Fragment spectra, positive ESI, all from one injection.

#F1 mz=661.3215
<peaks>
72.0816;56 "C4H10N+"
126.0913;44 "C7H12NO+"
148.0736;158 "C7H11NNaO+"
166.0861;94 "C9H12NO2+"
168.1031;47 "C9H14NO2+"
180.1018;195 "C10H14NO2+"
184.0968;49 "C9H14NO3+"
190.0474;61 "C8H9NNaO3+"
202.0839;634 "C10H13NNaO2+"
315.1684;458
327.1683;137
357.1422;1000
369.1420;117
661.3237;44 "precursor"
</peaks>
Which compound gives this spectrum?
Ion C34H46N4NaO8+, likely [M+Na]+ of C34H46N4O8; structure open. tR 3.9 min.

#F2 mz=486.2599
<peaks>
55.0551;55 "C4H7+"
83.0862;140 "C6H11+"
126.0917;106 "C7H12NO+"
140.1069;90 "C8H14NO+"
180.1023;157 "C10H14NO2+"
182.0813;185 "C9H12NO3+"
287.1388;63 "C16H19N2O3+"
301.1555;82 "C17H21N2O3+"
329.1508;51 "C18H21N2O4+"
345.1457;91 "C18H21N2O5+"
346.1530;186 "C18H22N2O5+•"
361.1759;476 "C19H25N2O5+"
426.2369;91
486.2599;1000 "precursor"
</peaks>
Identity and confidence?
Ion C26H36N3O6+, likely [M+H]+ of C26H35N3O6; structure open. tR 3.9 min.

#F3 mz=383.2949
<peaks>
81.0705;156 "C6H9+"
95.0861;402 "C7H11+"
109.1014;161 "C8H13+"
133.1013;182 "C10H13+"
135.1170;167 "C10H15+"
145.1013;191 "C11H13+"
159.1176;164 "C12H15+"
169.1007;195 "C13H13+"
187.1482;209 "C14H19+"
239.1796;296 "C18H23+"
251.1798;284 "C19H23+"
347.2736;441 "C26H35+ (2 H2O lost)"
365.2825;486
383.2945;1000 "precursor"
</peaks>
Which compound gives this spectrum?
Ion formula C26H39O2+; adduct and structure open. Likely class: Steroids and steroid derivatives. tR 3.9 min.
Chance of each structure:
  CC(=O)CCCC(C)C1CCC2C3=CC=C4CC(O)CC(O)C4(C)C3CCC21C as [M+H-H2O]+ 11%
  CC(C=CC(C)C1CC(O)C2=C3CC(O)C4CC(O)CCC4(C)C3CCC21C)CO as [M+H-2H2O]+ 3%
  none of these 86%

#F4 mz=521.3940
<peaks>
83.0862;102 "C6H11+"
84.0814;1000 "C5H10N+"
109.1014;99 "C8H13+"
126.0917;96 "C7H12NO+"
130.0864;233 "C6H12NO2+"
147.1132;208 "C6H15N2O2+"
168.1015;134 "C9H14NO2+"
180.1019;149 "C10H14NO2+"
321.2563;108
339.2682;106
422.3396;114 "C26H46O4+•"
485.3746;500 "C30H49N2O3+ (2 H2O lost)"
503.3841;393 "C30H51N2O4+ (H2O lost)"
521.4018;405 "precursor"
</peaks>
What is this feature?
Likely CC(CCC(=O)NCCCCC(N)C(=O)O)C1CCC2C3CCC4CC(O)CCC4(C)C3CC(O)C12C or a close isomer (C30H52N2O5, [M+H]+). Likely class: Steroids and steroid derivatives. tR 3.9 min.
Chance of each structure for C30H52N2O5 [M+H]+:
  Lys-CDCA, CC(CCC(=O)NC(CCCCN)C(=O)O)C1CCC2C3C(O)CC4CC(O)CCC4(C)C3CCC12C 5%
  CC(CCC(=O)NCCCCC(N)C(=O)O)C1CCC2C3C(O)CC4CC(O)CCC4(C)C3CCC12C (in silico) 4%
  CC(CCC(=O)NCCCCC(N)C(=O)O)C1CCC2C3CCC4CC(O)CCC4(C)C3CC(O)C12C 4%
  CC(CCC(=O)NCCCCC(N)C(=O)O)C1CCC2C3CC(O)C4CC(O)CCC4(C)C3CCC12C (in silico) 4%
  none of these 83%

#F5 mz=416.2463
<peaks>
126.0916;84 "C7H12NO+"
132.0112;156 "C4H6NO2S+"
170.1001;111 "C9H16NS+"
184.1157;110 "C10H18NS+"
187.0788;124 "C9H15O2S+"
216.1053;450 "C10H18NO2S+"
224.1106;112 "C12H18NOS+"
230.1210;1000 "C11H20NO2S+"
242.1213;596 "C12H20NO2S+"
270.1162;94 "C13H20NO3S+"
288.1263;780 "C13H22NO4S+"
291.1342;105
302.1430;95 "C14H24NO4S+"
416.2444;114 "precursor"
</peaks>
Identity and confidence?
Best ion formula, uncertain: C21H38NO5S+. This spectrum alone may not be enough to confirm it. tR 4.0 min.

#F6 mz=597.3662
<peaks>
126.0915;56 "C7H12NO+"
138.0915;44 "C8H12NO+"
166.0863;70 "C9H12NO2+"
168.1023;115 "C9H14NO2+"
180.1020;1000 "C10H14NO2+"
245.1652;59 "C15H21N2O+"
287.1756;57 "C17H23N2O2+"
305.1861;257 "C17H25N2O3+"
346.1838;54
347.1897;40
430.2704;255 "C24H36N3O4+"
472.2735;46
</peaks>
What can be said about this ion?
Tentatively Stercobilinogen, CCC1C(=O)NC(Cc2[nH]c(Cc3[nH]c(CC4NC(=O)C(C)C4CC)c(C)c3CCC(=O)O)c(CCC(=O)O)c2C)C1C (C33H48N4O6, [M+H]+). Likely class: Tetrapyrroles and derivatives. tR 4.0 min.
Chance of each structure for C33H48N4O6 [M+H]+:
  Stercobilinogen, CCC1C(=O)NC(Cc2[nH]c(Cc3[nH]c(CC4NC(=O)C(C)C4CC)c(C)c3CCC(=O)O)c(CCC(=O)O)c2C)C1C 59%
  none of these 41%

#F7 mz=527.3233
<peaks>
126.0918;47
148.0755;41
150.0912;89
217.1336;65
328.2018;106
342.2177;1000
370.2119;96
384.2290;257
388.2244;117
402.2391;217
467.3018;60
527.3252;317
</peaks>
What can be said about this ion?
Formula candidates: C29H43N4O5+ 0.35. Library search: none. tR 4.0 min.

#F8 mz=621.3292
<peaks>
168.1017;122 "C9H14NO2+"
180.1022;353 "C10H14NO2+"
299.1380;404 "C14H21NO6+•"
301.1542;451 "C17H21N2O3+"
303.1705;128 "C17H23N2O3+"
333.1837;161 "C21H23N3O+•"
346.1903;386 "C19H26N2O4+•"
348.2064;371 "C22H26N3O+"
405.2023;108 "C21H29N2O6+"
406.2120;249 "C24H28N3O3+"
421.2352;175 "C22H33N2O6+"
464.2188;1000 "C26H30N3O5+"
465.2253;429 "C26H31N3O5+•"
589.3034;370 "C33H41N4O6+ (CH4O lost)"
</peaks>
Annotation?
Ion C34H45N4O7+, likely [M+H]+ of C34H44N4O7; structure open. tR 4.1 min.

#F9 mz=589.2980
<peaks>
148.0735;282 "C7H11NNaO+"
180.1021;174 "C10H14NO2+"
202.0840;805 "C10H13NNaO2+"
299.1394;416 "C17H19N2O3+"
301.1544;350
327.1675;304
333.1827;246
346.1911;446
348.2064;413
406.2139;294
421.2361;209
464.2184;1000
465.2275;490
589.2988;328 "precursor"
</peaks>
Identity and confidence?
Ion C31H42N4NaO6+, likely [M+Na]+ of C31H42N4O6; structure open. tR 4.1 min.

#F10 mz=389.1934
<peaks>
81.0706;39 "C6H9+"
95.0863;50 "C7H11+"
105.0705;44 "C8H9+"
107.0862;35 "C8H11+"
126.0917;36
133.1014;28 "C10H13+"
145.1012;54 "C11H13+"
147.1170;30 "C11H15+"
327.1928;110 "C19H28NaO3+ (CH2O3 lost)"
335.2372;45
353.2480;146
371.1845;119 "C20H28NaO5+ (H2O lost)"
371.2571;61
389.1936;1000 "precursor"
</peaks>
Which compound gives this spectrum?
Best ion formula, uncertain: C20H30NaO6+. tR 4.1 min.

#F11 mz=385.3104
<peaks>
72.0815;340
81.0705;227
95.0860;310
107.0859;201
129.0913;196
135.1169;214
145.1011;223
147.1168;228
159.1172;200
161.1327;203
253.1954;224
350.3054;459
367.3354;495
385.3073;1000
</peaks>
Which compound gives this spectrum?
Small ions: 161.1327 C12H17+, 159.1172 C12H15+, 147.1168 C11H15+, 145.1011 C11H13+, 135.1169 C10H15+, 129.0913 C7H13O2+, 107.0859 C8H11+, 95.0860 C7H11+, 81.0705 C6H9+, 72.0815 C4H10N+. No formula scored well. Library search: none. tR 4.1 min.

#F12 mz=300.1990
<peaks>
69.0706;335 "C5H9+"
79.0549;155 "C6H7+"
81.0705;157 "C6H9+"
86.0970;144 "C5H12N+"
93.0705;253 "C7H9+"
107.0860;186 "C8H11+"
112.0761;1000 "C6H10NO+"
121.1014;138 "C9H13+"
163.1482;604 "C12H19+"
169.0648;439
187.0754;146
197.0599;126
215.0705;508
283.1729;229 "C16H27O2S+ (NH3 lost)"
</peaks>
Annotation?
Ion formula C16H30NO2S+; adduct and structure open. A better scan would help confirm this. tR 4.2 min.

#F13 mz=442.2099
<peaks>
55.0550;62 "C4H7+"
81.0708;63 "C6H9+"
83.0861;141 "C6H11+"
84.0814;234 "C5H10N+"
105.0704;53 "C8H9+"
126.0915;148 "C7H12NO+"
168.1014;74 "C9H14NO2+"
180.1023;80 "C10H14NO2+"
188.0679;192 "C9H11NNaO2+"
202.0838;347 "C10H13NNaO2+"
313.1528;190 "C16H22N2NaO3+"
317.1252;319
325.1511;169
442.2097;1000 "precursor"
</peaks>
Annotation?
Ion C25H29N3NaO3+, likely [M+Na]+ of C25H29N3O3; structure open. A better scan would help confirm this. tR 4.2 min.

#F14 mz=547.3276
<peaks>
255.1492;806 "C16H19N2O+"
271.1440;52 "C16H19N2O2+"
362.2216;44
422.2440;1000 "C25H32N3O3+"
547.3267;311 "precursor"
</peaks>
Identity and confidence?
Ion C32H43N4O4+, likely [M+H]+ of C32H42N4O4; structure open. Likely class: Tetrapyrroles and derivatives. tR 4.2 min.

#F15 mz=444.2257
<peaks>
130.0654;119 "C9H8N+"
148.0734;256 "C7H11NNaO+"
190.0839;31 "C9H13NNaO2+"
202.0840;750 "C10H13NNaO2+"
315.1680;373 "C16H24N2NaO3+"
319.1425;42 "C18H20N2NaO2+"
327.1681;192 "C17H24N2NaO3+"
444.2261;1000 "precursor"
</peaks>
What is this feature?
Best ion formula, uncertain: C25H31N3NaO3+. Likely class: Indoles and derivatives. tR 4.2 min.

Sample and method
Source: Homo sapiens
Mass spectrometer: Q Exactive
Clinical group: rheumatoid arthritis
Time: visit T1
Material: feces
Extract: methanol-water (1:1)
Treatment: anti-inflammatory diet
Method: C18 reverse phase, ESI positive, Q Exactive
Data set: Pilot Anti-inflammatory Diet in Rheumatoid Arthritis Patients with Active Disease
Tags: rheumatoid arthritis, diet
